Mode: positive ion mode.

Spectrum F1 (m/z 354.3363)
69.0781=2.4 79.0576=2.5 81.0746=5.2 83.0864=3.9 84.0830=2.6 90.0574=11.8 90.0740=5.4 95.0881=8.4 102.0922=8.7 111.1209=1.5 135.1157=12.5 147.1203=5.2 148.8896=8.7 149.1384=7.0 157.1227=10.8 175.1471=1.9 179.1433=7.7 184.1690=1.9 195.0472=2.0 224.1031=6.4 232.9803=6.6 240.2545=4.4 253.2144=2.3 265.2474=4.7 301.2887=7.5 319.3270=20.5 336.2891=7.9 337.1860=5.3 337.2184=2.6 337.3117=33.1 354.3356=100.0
Ion formula C22H44NO2+; adduct and structure open. Observed at 84 s.

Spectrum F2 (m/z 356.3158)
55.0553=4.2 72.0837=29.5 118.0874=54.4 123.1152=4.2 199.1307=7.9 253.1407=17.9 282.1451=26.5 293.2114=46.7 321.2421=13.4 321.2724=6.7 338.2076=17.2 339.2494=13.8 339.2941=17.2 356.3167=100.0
Ion C21H42NO3+, likely [M+H]+ of C21H41NO3; structure open. Observed at 92 s.

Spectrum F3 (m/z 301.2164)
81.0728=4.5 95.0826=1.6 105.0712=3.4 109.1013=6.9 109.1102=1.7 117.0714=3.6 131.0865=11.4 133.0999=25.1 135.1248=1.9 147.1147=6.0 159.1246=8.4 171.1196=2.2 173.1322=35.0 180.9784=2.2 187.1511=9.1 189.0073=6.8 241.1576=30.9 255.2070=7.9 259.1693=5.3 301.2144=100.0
Neutral losses: C3H6 to 259.1693. Small ions: 173.1322 C13H17+, 131.0865 C10H11+, 109.1013 C8H13+. Observed at 89 s.

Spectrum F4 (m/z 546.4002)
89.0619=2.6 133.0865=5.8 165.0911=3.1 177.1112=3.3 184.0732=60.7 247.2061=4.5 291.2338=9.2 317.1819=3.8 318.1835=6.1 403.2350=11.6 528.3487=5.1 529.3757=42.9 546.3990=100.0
Neutral losses: NH3 to 529.3757. Small ions: 133.0865 C6H13O3+. Observed at 88 s.

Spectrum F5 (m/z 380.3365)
57.0722=4.3 89.0605=5.1 133.0853=7.6 177.1109=4.3 195.1227=17.4[C8H19O5+ (C12H27N lost)] 363.3106=100.0[C20H43O5+ (NH3 lost)] 380.3367=26.1[precursor]
Likely 3,6,9,12-Tetraoxatetracosan-1-ol, CCCCCCCCCCCCOCCOCCOCCOCCO or a close isomer (C20H42O5, [M+NH4]+). Likely class: Organooxygen compounds. Observed at 93 s.
Ranked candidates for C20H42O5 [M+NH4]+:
- 3,6,9,12-Tetraoxatetracosan-1-ol, CCCCCCCCCCCCOCCOCCOCCOCCO: 0.75
- 2-[2-[2-[2-(9-methylundecoxy)ethoxy]ethoxy]ethoxy]ethanol, CCC(C)CCCCCCCCOCCOCCOCCOCCO: 0.03
- 2-[2-[2-[2-(10-methylundecoxy)ethoxy]ethoxy]ethoxy]ethanol, CC(C)CCCCCCCCCOCCOCCOCCOCCO: 0.03
- something else: 0.19

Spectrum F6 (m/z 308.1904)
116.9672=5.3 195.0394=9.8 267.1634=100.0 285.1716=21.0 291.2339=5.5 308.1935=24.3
Tentative formulas, best first: C14H30NO4S+ (48% of fragment height). Observed at 92 s.

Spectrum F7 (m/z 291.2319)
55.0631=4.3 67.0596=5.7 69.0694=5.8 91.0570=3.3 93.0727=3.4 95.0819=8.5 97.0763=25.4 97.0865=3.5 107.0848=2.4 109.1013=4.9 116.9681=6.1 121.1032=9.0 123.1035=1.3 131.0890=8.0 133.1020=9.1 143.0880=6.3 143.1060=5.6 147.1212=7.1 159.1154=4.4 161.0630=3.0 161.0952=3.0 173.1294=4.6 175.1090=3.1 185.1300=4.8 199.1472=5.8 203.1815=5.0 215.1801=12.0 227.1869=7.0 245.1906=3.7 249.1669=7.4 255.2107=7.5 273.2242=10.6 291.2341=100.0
Ion formula C19H31O2+; adduct and structure open. Observed at 91 s.

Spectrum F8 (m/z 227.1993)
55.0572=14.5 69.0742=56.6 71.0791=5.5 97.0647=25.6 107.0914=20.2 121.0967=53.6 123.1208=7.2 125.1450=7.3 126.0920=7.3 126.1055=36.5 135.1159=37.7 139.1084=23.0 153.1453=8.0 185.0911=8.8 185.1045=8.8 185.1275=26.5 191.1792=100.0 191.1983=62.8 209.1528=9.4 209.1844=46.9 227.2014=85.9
Ion formula C14H27O2+; adduct and structure open. This scan alone may not settle the call. Observed at 86 s.

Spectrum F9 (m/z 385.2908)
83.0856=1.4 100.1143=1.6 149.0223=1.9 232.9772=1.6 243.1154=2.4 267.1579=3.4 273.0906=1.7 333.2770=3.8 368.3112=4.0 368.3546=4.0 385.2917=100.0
Ion formula C20H42NaO5+; adduct and structure open. This ion alone may not settle the call. Observed at 93 s.

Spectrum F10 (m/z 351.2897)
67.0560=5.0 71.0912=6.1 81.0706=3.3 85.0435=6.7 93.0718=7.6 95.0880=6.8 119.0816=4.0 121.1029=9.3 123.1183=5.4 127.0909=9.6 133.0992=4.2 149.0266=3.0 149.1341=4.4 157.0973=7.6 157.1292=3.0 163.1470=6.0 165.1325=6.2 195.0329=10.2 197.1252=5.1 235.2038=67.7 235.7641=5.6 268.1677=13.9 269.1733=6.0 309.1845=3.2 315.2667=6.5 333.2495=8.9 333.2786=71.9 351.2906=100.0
Ion formula C22H39O3+; adduct and structure open. Observed at 92 s.

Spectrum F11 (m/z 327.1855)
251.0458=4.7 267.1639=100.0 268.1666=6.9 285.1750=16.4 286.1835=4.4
Reads as metal adduct ion. Observed at 89 s.

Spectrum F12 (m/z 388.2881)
56.0600=6.9 61.0157=3.8 104.0528=16.0[C4H10NS+] 116.9693=3.6 129.0551=5.6[C6H9O3+] 133.0322=26.1[C5H9O2S+] 150.0577=85.3[C5H12NO2S+] 267.1601=3.6 268.1685=11.3 294.2728=9.2 328.1737=6.5 335.2930=7.3 340.2869=34.3[C20H38NO3+ (CH4S lost)] 370.2770=9.0[C21H40NO2S+ (H2O lost)] 371.3151=14.4 388.2875=100.0[precursor]
Likely Met-C16:0, CCCCCCCCCCCCCCCC(=O)NC(CCSC)C(=O)O or a close isomer (C21H41NO3S, [M+H]+). Likely class: Carboxylic acids and derivatives. This scan alone may not settle the call. Observed at 87 s.
Ranked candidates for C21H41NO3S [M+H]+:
- Met-C16:0, CCCCCCCCCCCCCCCC(=O)NC(CCSC)C(=O)O: 0.78
- something else: 0.22

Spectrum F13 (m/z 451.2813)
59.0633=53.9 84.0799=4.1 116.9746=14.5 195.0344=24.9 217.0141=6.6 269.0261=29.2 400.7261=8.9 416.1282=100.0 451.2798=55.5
Tentative composition C27H40NaO4+. This ion alone may not settle the call. Observed at 90 s.

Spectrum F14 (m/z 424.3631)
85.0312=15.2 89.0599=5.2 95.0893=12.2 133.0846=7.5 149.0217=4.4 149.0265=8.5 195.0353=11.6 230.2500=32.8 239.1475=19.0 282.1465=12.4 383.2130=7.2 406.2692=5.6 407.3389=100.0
Tentatively Laureth-5, CCCCCCCCCCCCOCCOCCOCCOCCOCCO or a related isomer (C22H46O6, [M+NH4]+). Observed at 93 s.

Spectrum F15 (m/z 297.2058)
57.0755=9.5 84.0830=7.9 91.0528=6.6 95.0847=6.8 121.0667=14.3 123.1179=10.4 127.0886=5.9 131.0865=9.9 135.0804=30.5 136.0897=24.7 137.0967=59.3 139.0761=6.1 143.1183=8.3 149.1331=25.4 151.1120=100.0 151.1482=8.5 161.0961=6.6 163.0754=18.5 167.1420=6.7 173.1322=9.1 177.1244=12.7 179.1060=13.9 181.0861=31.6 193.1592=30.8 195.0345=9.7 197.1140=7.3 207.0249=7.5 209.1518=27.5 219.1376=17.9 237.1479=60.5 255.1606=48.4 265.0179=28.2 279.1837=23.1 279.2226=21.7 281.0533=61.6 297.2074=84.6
Neutral losses: C3H6 to 255.1606. Small ions: 151.1482 C11H19+, 149.1331 C11H17+, 137.0967 C9H13O+, 123.1179 C9H15+. Observed at 86 s.

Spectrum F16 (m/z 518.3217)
86.0994=1.7 146.9819=9.1[C2H5NaO4P+] 313.2739=13.0[C19H37O3+] 459.2484=31.0[C21H41NaO7P+ (C3H9N lost)] 467.0448=1.3 477.1727=2.0 483.0755=2.0 518.3207=100.0[precursor]
A weak lead: LPC 16:0, C24H50NO7P, [M+Na]+. Observed at 90 s.

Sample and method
Study organism: Homo sapiens/Rattus norvegicus
Run details: method: QTOF positive mode
Project: Metabolomics Workbench ST000661 - GNPS - CHOICE clinical weight loss study
Tags: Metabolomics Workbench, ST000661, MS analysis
